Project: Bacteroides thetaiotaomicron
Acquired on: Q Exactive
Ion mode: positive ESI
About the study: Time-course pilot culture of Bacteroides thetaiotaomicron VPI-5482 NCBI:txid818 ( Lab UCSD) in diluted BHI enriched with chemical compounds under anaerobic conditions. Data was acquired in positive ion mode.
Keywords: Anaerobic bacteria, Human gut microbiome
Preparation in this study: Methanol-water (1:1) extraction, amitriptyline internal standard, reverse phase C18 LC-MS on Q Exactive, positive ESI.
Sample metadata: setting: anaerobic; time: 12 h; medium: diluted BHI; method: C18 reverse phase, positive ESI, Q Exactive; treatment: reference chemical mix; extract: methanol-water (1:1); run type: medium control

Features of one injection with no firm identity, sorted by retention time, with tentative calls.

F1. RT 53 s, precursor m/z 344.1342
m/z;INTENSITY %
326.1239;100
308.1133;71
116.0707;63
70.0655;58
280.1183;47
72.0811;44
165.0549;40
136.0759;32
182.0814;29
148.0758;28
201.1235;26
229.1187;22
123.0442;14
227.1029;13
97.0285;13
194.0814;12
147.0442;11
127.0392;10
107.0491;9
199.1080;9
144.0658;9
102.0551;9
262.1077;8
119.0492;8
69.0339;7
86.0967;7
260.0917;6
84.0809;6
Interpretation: [M+H]+ of C15H21NO8; probably N-Fructosyl tyrosine, O=C(O)C(Cc1ccc(O)cc1)NCC1(O)OC(CO)C(O)C1O or a near isomer. Class: Carboxylic acids and derivatives.
Peaks:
- 69.0339 C4H5O+
- 70.0655 C4H8N+
- 72.0811 C4H10N+
- 84.0809 C5H10N+
- 86.0967 C5H12N+
- 97.0285 C5H5O2+
- 102.0551 C4H8NO2+
- 107.0491 C7H7O+
- 116.0707 C5H10NO2+
- 119.0492 C8H7O+
- 123.0442 C7H7O2+
- 127.0392 C6H7O3+
- 136.0759 C8H10NO+
- 144.0658 C6H10NO3+
- 147.0442 C9H7O2+
- 148.0758 C9H10NO+
- 165.0549 C9H9O3+
- 182.0814 C9H12NO3+
- 194.0814 C10H12NO3+
- 260.0917 C14H14NO4+ (CH8O4 lost)
- 262.1077 C14H16NO4+ (CH6O4 lost)
- 280.1183 C14H18NO5+ (CH2O2 + H2O lost)
- 308.1133 C15H18NO6+ (2 H2O lost)
- 326.1239 C15H20NO7+ (H2O lost)
Candidates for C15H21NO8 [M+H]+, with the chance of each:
- 26% N-Fructosyl tyrosine, O=C(O)C(Cc1ccc(O)cc1)NCC1(O)OC(CO)C(O)C1O
- 15% N-(1-deoxy-fructopyranos-1-yl)-tyrosine betaine, O=C(O)C(Cc1ccc(O)cc1)NCC1(O)OCC(O)C(O)C1O
- 3% O=C(O)C(Cc1ccc(O)cc1)NCC(=O)C(O)C(O)C(O)CO
- 56% other

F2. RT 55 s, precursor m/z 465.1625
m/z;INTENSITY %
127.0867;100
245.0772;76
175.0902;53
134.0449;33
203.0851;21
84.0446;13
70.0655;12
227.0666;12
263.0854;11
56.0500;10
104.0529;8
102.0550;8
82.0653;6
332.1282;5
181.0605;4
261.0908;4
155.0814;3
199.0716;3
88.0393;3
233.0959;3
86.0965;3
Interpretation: Low-mass fragments fit 127.0867 C6H11N2O+, 102.0550 C4H8NO2+, 84.0446 C4H6NO+, 82.0653 C5H8N+, 70.0655 C4H8N+, 56.0500 C3H6N+.

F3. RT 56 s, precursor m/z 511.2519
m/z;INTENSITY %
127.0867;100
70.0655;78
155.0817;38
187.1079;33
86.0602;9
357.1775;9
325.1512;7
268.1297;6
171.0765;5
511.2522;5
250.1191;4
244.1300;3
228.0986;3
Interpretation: [M+H]+ of C22H34N6O8; a weak lead is CC(NC(=O)C1CCCN1C(=O)CNC(=O)C1CC(O)CN1C(=O)C1CCCN1C(=O)CN)C(=O)O or something close to it. Class: Polypeptides.
Peaks:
- 70.0655 C4H8N+
- 86.0602 C4H8NO+
- 127.0867 C6H11N2O+
- 155.0817 C7H11N2O2+
- 171.0765 C7H11N2O3+
- 187.1079 C8H15N2O3+
- 250.1191 C12H16N3O3+
- 268.1297 C12H18N3O4+
- 325.1512 C14H21N4O5+
- 357.1775 C15H25N4O6+
- 511.2522 C22H35N6O8+ (precursor)
Candidates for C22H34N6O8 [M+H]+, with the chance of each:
- 65% CC(NC(=O)C1CCCN1C(=O)CNC(=O)C1CC(O)CN1C(=O)C1CCCN1C(=O)CN)C(=O)O
- 35% other

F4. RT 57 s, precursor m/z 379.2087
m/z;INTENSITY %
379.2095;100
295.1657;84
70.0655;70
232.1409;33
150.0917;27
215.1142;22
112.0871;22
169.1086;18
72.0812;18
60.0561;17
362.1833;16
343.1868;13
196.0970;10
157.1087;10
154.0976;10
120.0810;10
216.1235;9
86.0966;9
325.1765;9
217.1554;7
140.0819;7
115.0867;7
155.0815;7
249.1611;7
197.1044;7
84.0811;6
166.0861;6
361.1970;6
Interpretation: [M+H]+ of C17H26N6O4; probably Arg-Gly-Phe, NC(N)=NCCCC(N)C(=O)NCC(=O)NC(Cc1ccccc1)C(=O)O or a near isomer. Class: Polypeptides.
Peaks:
- 70.0655 C4H8N+
- 72.0812 C4H10N+
- 84.0811 C5H10N+
- 86.0966 C5H12N+
- 112.0871 C5H10N3+
- 115.0867 C5H11N2O+
- 120.0810 C8H10N+
- 140.0819 C6H10N3O+
- 150.0917 C9H12NO+
- 154.0976 C7H12N3O+
- 155.0815 C7H11N2O2+
- 157.1087 C6H13N4O+
- 166.0861 C9H12NO2+
- 169.1086 C7H13N4O+
- 196.0970 C10H14NO3+
- 215.1142 C8H15N4O3+
- 216.1235 C10H18NO4+
- 217.1554 C10H21N2O3+
- 232.1409 C8H18N5O3+
- 295.1657 C15H23N2O4+ (C2H4N4 lost)
- 325.1765 C17H21N6O+ (3 H2O lost)
- 343.1868 C17H23N6O2+ (2 H2O lost)
- 362.1833 C17H24N5O4+ (NH3 lost)
- 379.2095 C17H27N6O4+ (precursor)
Candidates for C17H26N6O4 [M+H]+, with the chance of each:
- 72% Arg-Gly-Phe, NC(N)=NCCCC(N)C(=O)NCC(=O)NC(Cc1ccccc1)C(=O)O
- 28% other

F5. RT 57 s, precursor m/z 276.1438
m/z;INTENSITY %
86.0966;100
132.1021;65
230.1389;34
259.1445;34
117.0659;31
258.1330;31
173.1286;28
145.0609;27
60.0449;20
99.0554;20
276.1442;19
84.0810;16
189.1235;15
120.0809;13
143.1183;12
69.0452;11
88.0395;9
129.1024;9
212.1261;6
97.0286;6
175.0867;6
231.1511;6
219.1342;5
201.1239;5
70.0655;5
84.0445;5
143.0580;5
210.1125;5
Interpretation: Ion formula probably C12H22NO6+.
Peaks:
- 60.0449 C2H6NO+
- 70.0655 C4H8N+
- 84.0445 C4H6NO+
- 84.0810 C5H10N+
- 86.0966 C5H12N+
- 88.0395 C3H6NO2+
- 97.0286 C5H5O2+
- 120.0809 C8H10N+
- 132.1021 C6H14NO2+
- 210.1125 C11H16NO3+ (CH6O3 lost)
- 230.1389 C11H20NO4+ (CH2O2 lost)
- 258.1330 C12H20NO5+ (H2O lost)
- 276.1442 C12H22NO6+ (precursor)

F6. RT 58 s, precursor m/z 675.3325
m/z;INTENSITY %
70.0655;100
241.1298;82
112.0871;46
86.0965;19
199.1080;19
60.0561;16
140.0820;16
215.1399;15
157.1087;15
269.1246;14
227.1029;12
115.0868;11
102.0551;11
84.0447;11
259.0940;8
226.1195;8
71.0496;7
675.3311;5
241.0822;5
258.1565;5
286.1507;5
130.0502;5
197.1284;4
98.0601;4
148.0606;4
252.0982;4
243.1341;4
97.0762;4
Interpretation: [M+H]+ of C27H46N8O12; a weak lead is CC(C)CC(NC(=O)C(CCC(=O)O)NC(=O)C(N)CCCN=C(N)N)C(=O)NC(CCC(=O)O)C(=O)NC(CCC(=O)O)C(=O)O or something close to it. Class: Polypeptides.
Peaks:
- 70.0655 C4H8N+
- 71.0496 C4H7O+
- 84.0447 C4H6NO+
- 86.0965 C5H12N+
- 98.0601 C5H8NO+
- 102.0551 C4H8NO2+
- 112.0871 C5H10N3+
- 115.0868 C5H11N2O+
- 130.0502 C5H8NO3+
- 140.0820 C6H10N3O+
- 148.0606 C5H10NO4+
- 157.1087 C6H13N4O+
- 197.1284 C10H17N2O2+
- 199.1080 C9H15N2O3+
- 215.1399 C10H19N2O3+
- 226.1195 C10H16N3O3+
- 227.1029 C10H15N2O4+
- 241.0822 C10H13N2O5+
- 241.1298 C10H17N4O3+
- 258.1565 C10H20N5O3+
- 259.0940 C11H11N6O2+
- 269.1246 C11H17N4O4+
- 675.3311 C27H47N8O12+ (precursor)

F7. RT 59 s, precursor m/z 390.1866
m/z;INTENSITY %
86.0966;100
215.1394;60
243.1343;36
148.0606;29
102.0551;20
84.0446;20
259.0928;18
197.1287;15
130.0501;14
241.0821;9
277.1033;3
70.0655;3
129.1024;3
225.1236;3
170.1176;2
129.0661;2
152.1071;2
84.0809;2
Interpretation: [M+H]+ of C16H27N3O8; a weak lead is Leu-Glu-Glu, CC(C)CC(N)C(=O)NC(CCC(=O)O)C(=O)NC(CCC(=O)O)C(=O)O or something close to it. Class: Polypeptides.
Peaks:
- 84.0446 C4H6NO+
- 86.0966 C5H12N+
- 102.0551 C4H8NO2+
- 130.0501 C5H8NO3+
- 148.0606 C5H10NO4+
- 197.1287 C10H17N2O2+
- 215.1394 C10H19N2O3+
- 241.0821 C10H13N2O5+
- 243.1343 C11H19N2O4+
- 259.0928 C10H15N2O6+
Candidates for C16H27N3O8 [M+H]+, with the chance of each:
- 40% Leu-Glu-Glu, CC(C)CC(N)C(=O)NC(CCC(=O)O)C(=O)NC(CCC(=O)O)C(=O)O
- 6% Ile-Glu-Glu, CCC(C)C(N)C(=O)NC(CCC(=O)O)C(=O)NC(CCC(=O)O)C(=O)O
- 54% other

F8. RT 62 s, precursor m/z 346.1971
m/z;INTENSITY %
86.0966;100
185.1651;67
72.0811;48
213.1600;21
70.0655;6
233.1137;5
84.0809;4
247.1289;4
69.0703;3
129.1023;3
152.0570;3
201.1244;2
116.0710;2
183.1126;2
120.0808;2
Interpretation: C15H28N3O6+; most likely C15H27N3O6 as [M+H]+. No structure assigned. Class: Polypeptides.
Peaks:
- 70.0655 C4H8N+
- 72.0811 C4H10N+
- 86.0966 C5H12N+
- 185.1651 C10H21N2O+
- 213.1600 C11H21N2O2+
- 233.1137 C9H17N2O5+
Candidates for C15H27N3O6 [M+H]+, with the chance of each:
- 11% Val-Leu-Asp, CC(C)CC(NC(=O)C(N)C(C)C)C(=O)NC(CC(=O)O)C(=O)O
- 5% Val-Ile-Asp, CCC(C)C(NC(=O)C(N)C(C)C)C(=O)NC(CC(=O)O)C(=O)O
- 3% Leu-Val-Asp, CC(C)CC(N)C(=O)NC(C(=O)NC(CC(=O)O)C(=O)O)C(C)C
- 81% other

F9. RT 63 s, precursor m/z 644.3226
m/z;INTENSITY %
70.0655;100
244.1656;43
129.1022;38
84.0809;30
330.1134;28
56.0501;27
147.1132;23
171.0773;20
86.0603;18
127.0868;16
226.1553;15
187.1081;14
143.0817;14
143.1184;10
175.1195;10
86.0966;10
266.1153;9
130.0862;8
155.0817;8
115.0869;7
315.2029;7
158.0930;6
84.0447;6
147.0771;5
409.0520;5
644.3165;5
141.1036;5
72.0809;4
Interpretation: Low-mass fragments fit 158.0930 C6H12N3O2+, 155.0817 C7H11N2O2+, 147.1132 C6H15N2O2+, 143.1184 C7H15N2O+, 143.0817 C6H11N2O2+, 130.0862 C6H12NO2+, 129.1022 C6H13N2O+, 127.0868 C6H11N2O+, 115.0869 C5H11N2O+, 86.0966 C5H12N+, 86.0603 C4H8NO+, 84.0809 C5H10N+, 84.0447 C4H6NO+, 70.0655 C4H8N+, 56.0501 C3H6N+. Often a marker: 84.0809 (lysine or pipecolate immonium), 70.0655 (proline immonium); isomers are possible.

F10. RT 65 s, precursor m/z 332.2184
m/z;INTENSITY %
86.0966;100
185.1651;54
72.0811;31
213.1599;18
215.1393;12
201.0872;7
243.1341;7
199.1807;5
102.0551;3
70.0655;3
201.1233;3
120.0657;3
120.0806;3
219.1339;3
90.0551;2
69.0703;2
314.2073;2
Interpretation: [M+H]+ of C15H29N3O5; a weak lead is Leu-Val-Thr, CC(C)CC(N)C(=O)NC(C(=O)NC(C(=O)O)C(C)O)C(C)C or something close to it. Class: Polypeptides.
Peaks:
- 72.0811 C4H10N+
- 86.0966 C5H12N+
- 185.1651 C10H21N2O+
- 199.1807 C11H23N2O+
- 201.0872 C8H13N2O4+
- 213.1599 C11H21N2O2+
- 215.1393 C10H19N2O3+
- 243.1341 C11H19N2O4+ (C4H11NO lost)
Candidates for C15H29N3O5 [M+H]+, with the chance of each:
- 9% Leu-Val-Thr, CC(C)CC(N)C(=O)NC(C(=O)NC(C(=O)O)C(C)O)C(C)C
- 5% Val-Leu-Thr, CC(C)CC(NC(=O)C(N)C(C)C)C(=O)NC(C(=O)O)C(C)O
- 4% Ile-Val-Thr, CCC(C)C(N)C(=O)NC(C(=O)NC(C(=O)O)C(C)O)C(C)C
- 82% other

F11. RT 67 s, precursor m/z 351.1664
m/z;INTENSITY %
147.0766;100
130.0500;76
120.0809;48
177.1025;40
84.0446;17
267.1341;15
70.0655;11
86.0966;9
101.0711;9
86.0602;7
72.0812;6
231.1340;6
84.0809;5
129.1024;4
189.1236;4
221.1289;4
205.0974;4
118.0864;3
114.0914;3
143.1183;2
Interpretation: [M+H]+ of C16H22N4O5; probably Gly-Phe-Gln, NCC(=O)NC(Cc1ccccc1)C(=O)NC(CCC(N)=O)C(=O)O or a near isomer. Class: Carboxylic acids and derivatives.
Peaks:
- 70.0655 C4H8N+
- 72.0812 C4H10N+
- 84.0446 C4H6NO+
- 84.0809 C5H10N+
- 86.0602 C4H8NO+
- 86.0966 C5H12N+
- 101.0711 C4H9N2O+
- 120.0809 C8H10N+
- 129.1024 C6H13N2O+
- 130.0500 C5H8NO3+
- 147.0766 C5H11N2O3+
- 177.1025 C10H13N2O+
- 189.1236 C8H17N2O3+
- 231.1340 C10H19N2O4+
- 267.1341 C13H19N2O4+ (C3H4N2O lost)
Candidates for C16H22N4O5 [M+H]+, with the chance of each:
- 76% Gly-Phe-Gln, NCC(=O)NC(Cc1ccccc1)C(=O)NC(CCC(N)=O)C(=O)O
- 24% other

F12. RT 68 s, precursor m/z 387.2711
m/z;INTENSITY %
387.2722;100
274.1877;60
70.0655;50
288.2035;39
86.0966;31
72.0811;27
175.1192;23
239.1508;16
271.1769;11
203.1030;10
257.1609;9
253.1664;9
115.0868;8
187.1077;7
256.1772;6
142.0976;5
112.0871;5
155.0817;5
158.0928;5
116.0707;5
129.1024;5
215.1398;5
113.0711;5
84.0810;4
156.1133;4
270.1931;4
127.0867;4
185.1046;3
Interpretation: C17H35N6O4+; most likely C17H34N6O4 as [M+H]+. No structure assigned. Class: Polypeptides.
Peaks:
- 70.0655 C4H8N+
- 72.0811 C4H10N+
- 84.0810 C5H10N+
- 86.0966 C5H12N+
- 112.0871 C5H10N3+
- 113.0711 C5H9N2O+
- 115.0868 C5H11N2O+
- 116.0707 C5H10NO2+
- 127.0867 C6H11N2O+
- 129.1024 C6H13N2O+
- 142.0976 C6H12N3O+
- 155.0817 C7H11N2O2+
- 156.1133 C7H14N3O+
- 158.0928 C6H12N3O2+
- 175.1192 C6H15N4O2+
- 187.1077 C8H15N2O3+
- 203.1030 C8H15N2O4+
- 215.1398 C10H19N2O3+
- 239.1508 C11H19N4O2+
- 253.1664 C12H21N4O2+
- 256.1772 C11H22N5O2+
- 257.1609 C11H21N4O3+
- 270.1931 C12H24N5O2+
- 271.1769 C12H23N4O3+
- 274.1877 C11H24N5O3+
- 288.2035 C12H26N5O3+ (C5H9NO lost)
- 387.2722 C17H35N6O4+ (precursor)
Candidates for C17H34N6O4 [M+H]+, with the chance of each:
- 10% Val-Arg-Ile, CCC(C)C(NC(=O)C(CCCN=C(N)N)NC(=O)C(N)C(C)C)C(=O)O
- 9% Val-Arg-Leu, CC(C)CC(NC(=O)C(CCCN=C(N)N)NC(=O)C(N)C(C)C)C(=O)O
- 81% other

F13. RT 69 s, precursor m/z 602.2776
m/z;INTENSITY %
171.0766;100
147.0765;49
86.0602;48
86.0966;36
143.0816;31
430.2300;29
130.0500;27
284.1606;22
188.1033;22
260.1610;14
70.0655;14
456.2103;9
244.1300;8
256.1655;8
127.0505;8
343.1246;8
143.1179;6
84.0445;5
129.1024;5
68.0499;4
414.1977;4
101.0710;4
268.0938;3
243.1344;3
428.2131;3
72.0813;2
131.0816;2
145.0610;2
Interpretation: Ranked ion formulas (unconfirmed): C23H44N3O15+, score 0.08. Low-mass fragments fit 171.0766 C7H11N2O3+, 147.0765 C5H11N2O3+, 143.1179 C7H15N2O+, 143.0816 C6H11N2O2+, 130.0500 C5H8NO3+, 127.0505 C5H7N2O2+, 86.0966 C5H12N+, 86.0602 C4H8NO+, 84.0445 C4H6NO+, 70.0655 C4H8N+. Often a marker: 86.0966 (leucine or isoleucine immonium); isomers are possible.

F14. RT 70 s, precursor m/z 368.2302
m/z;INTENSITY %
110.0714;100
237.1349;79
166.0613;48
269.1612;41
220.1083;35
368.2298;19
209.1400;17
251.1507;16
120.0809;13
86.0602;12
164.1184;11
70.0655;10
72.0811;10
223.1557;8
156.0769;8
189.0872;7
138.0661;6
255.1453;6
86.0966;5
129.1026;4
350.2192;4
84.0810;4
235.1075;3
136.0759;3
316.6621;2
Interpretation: [M+H]+ of C17H29N5O4; a weak lead is CC(C)CC(NC(=O)C(Cc1cnc[nH]1)NC(=O)C(N)C(C)C)C(=O)O or something close to it. Class: Polypeptides.
Peaks:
- 70.0655 C4H8N+
- 72.0811 C4H10N+
- 86.0602 C4H8NO+
- 86.0966 C5H12N+
- 110.0714 C5H8N3+
- 120.0809 C8H10N+
- 138.0661 C6H8N3O+
- 156.0769 C6H10N3O2+
- 164.1184 C9H14N3+
- 166.0613 C7H8N3O2+
- 189.0872 C7H13N2O4+
- 209.1400 C10H17N4O+
- 220.1083 C11H14N3O2+
- 223.1557 C11H19N4O+
- 237.1349 C11H17N4O2+
- 251.1507 C12H19N4O2+
- 255.1453 C11H19N4O3+
- 269.1612 C12H21N4O3+ (C5H9NO lost)
- 368.2298 C17H30N5O4+ (precursor)
Candidates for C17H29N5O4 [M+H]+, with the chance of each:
- 12% CCC(C)C(NC(=O)C(Cc1cnc[nH]1)NC(=O)C(N)C(C)C)C(=O)O
- 12% CC(C)CC(NC(=O)C(Cc1cnc[nH]1)NC(=O)C(N)C(C)C)C(=O)O
- 76% other

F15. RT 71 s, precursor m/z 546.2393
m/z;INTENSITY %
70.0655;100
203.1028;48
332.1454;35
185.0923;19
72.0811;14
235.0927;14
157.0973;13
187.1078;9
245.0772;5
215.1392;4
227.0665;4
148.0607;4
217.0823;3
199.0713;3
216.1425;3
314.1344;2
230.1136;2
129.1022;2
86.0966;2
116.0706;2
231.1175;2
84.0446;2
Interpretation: Ion formula probably C22H36N5O11+. This spectrum alone may not be enough to confirm it.
Peaks:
- 70.0655 C4H8N+
- 72.0811 C4H10N+
- 148.0607 C5H10NO4+
- 157.0973 C7H13N2O2+
- 185.0923 C8H13N2O3+
- 187.1078 C8H15N2O3+
- 203.1028 C8H15N2O4+
- 215.1392 C10H19N2O3+
- 227.0665 C9H11N2O5+
- 235.0927 C8H15N2O6+
- 245.0772 C9H13N2O6+
- 332.1454 C13H22N3O7+
Candidates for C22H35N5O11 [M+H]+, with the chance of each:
- 12% CC(C)C(NC(=O)C(N)CC(=O)O)C(=O)N1CCCC1C(=O)NC(CO)C(=O)NC(CCC(=O)O)C(=O)O (in silico)
- 88% other

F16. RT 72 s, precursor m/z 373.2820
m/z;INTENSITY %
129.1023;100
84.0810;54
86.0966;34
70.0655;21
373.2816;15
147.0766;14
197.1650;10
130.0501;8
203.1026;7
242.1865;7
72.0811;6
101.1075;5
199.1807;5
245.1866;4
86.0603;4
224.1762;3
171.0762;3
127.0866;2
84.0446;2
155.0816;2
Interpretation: [M+H]+ of C18H36N4O4; a weak lead is Lys-Ile-Leu, CCC(C)C(NC(=O)C(N)CCCCN)C(=O)NC(CC(C)C)C(=O)O or something close to it. Class: Polypeptides.
Peaks:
- 70.0655 C4H8N+
- 72.0811 C4H10N+
- 84.0810 C5H10N+
- 86.0966 C5H12N+
- 101.1075 C5H13N2+
- 129.1023 C6H13N2O+
- 130.0501 C5H8NO3+
- 147.0766 C5H11N2O3+
- 197.1650 C11H21N2O+
- 199.1807 C11H23N2O+
- 203.1026 C8H15N2O4+
- 242.1865 C12H24N3O2+
- 245.1866 C12H25N2O3+
- 373.2816 C18H37N4O4+ (precursor)

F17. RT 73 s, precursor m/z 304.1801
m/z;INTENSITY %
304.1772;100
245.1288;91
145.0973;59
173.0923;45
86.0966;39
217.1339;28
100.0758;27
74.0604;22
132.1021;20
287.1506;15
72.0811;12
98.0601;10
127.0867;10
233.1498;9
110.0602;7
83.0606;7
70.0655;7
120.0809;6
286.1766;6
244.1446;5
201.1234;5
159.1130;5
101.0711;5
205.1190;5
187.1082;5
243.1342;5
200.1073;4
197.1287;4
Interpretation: Ion formula probably C15H22N5O2+.
Peaks:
- 70.0655 C4H8N+
- 72.0811 C4H10N+
- 74.0604 C3H8NO+
- 83.0606 C4H7N2+
- 86.0966 C5H12N+
- 98.0601 C5H8NO+
- 100.0758 C5H10NO+
- 101.0711 C4H9N2O+
- 110.0602 C6H8NO+
- 120.0809 C8H10N+
- 127.0867 C6H11N2O+
- 132.1021 C6H14NO2+
- 145.0973 C6H13N2O2+
- 159.1130 C7H15N2O2+
- 197.1287 C10H17N2O2+
- 200.1073 C13H14NO+
- 217.1339 C13H17N2O+ (C2H5N3O lost)
- 244.1446 C14H18N3O+ (CH4N2O lost)
- 245.1288 C14H17N2O2+ (CH5N3 lost)
- 287.1506 C15H19N4O2+ (NH3 lost)
- 304.1772 C15H22N5O2+ (precursor)
Candidates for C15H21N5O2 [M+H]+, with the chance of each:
- 18% N=C(N)NCCCC1NC(=O)C(Cc2ccccc2)NC1=O
- 82% other

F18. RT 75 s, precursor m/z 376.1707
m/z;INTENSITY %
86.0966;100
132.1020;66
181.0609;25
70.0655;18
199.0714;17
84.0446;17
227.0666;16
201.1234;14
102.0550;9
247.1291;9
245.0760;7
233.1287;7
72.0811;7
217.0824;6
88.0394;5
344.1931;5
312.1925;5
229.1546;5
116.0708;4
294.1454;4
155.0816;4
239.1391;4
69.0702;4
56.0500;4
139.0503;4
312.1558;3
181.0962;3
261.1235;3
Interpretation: [M+H]+ of C15H25N3O8; a weak lead is Glu-Asp-Ile, CCC(C)C(NC(=O)C(CC(=O)O)NC(=O)C(N)CCC(=O)O)C(=O)O or something close to it. Class: Polypeptides.
Peaks:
- 69.0702 C5H9+
- 70.0655 C4H8N+
- 72.0811 C4H10N+
- 84.0446 C4H6NO+
- 86.0966 C5H12N+
- 88.0394 C3H6NO2+
- 102.0550 C4H8NO2+
- 116.0708 C5H10NO2+
- 132.1020 C6H14NO2+
- 155.0816 C7H11N2O2+
- 181.0609 C8H9N2O3+
- 199.0714 C8H11N2O4+
- 201.1234 C9H17N2O3+
- 217.0824 C8H13N2O5+
- 227.0666 C9H11N2O5+
- 229.1546 C11H21N2O3+
- 233.1287 C13H17N2O2+
- 239.1391 C12H19N2O3+
- 247.1291 C10H19N2O5+
- 294.1454 C14H20N3O4+ (CH6O4 lost)
Candidates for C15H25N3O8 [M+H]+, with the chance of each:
- 27% Glu-Asp-Ile, CCC(C)C(NC(=O)C(CC(=O)O)NC(=O)C(N)CCC(=O)O)C(=O)O
- 8% Glu-Asp-Leu, CC(C)CC(NC(=O)C(CC(=O)O)NC(=O)C(N)CCC(=O)O)C(=O)O
- 65% other

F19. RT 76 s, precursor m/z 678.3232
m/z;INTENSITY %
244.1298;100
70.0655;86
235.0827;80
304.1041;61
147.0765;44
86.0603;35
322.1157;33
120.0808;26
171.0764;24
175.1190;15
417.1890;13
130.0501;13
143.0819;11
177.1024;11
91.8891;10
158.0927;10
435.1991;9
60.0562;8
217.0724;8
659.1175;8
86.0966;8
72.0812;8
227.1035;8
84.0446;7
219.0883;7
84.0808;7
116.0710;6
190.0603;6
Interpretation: Ion formula probably C29H44N9O10+. Class: Polypeptides.
Peaks:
- 70.0655 C4H8N+
- 72.0812 C4H10N+
- 84.0446 C4H6NO+
- 84.0808 C5H10N+
- 86.0603 C4H8NO+
- 86.0966 C5H12N+
- 116.0710 C5H10NO2+
- 120.0808 C8H10N+
- 130.0501 C5H8NO3+
- 143.0819 C6H11N2O2+
- 147.0765 C5H11N2O3+
- 158.0927 C6H12N3O2+
- 171.0764 C7H11N2O3+
- 175.1190 C6H15N4O2+
- 177.1024 C10H13N2O+
- 217.0724 C10H9N4O2+
- 219.0883 C10H11N4O2+
- 235.0827 C10H11N4O3+
- 244.1298 C10H18N3O4+
- 417.1890 C19H25N6O5+
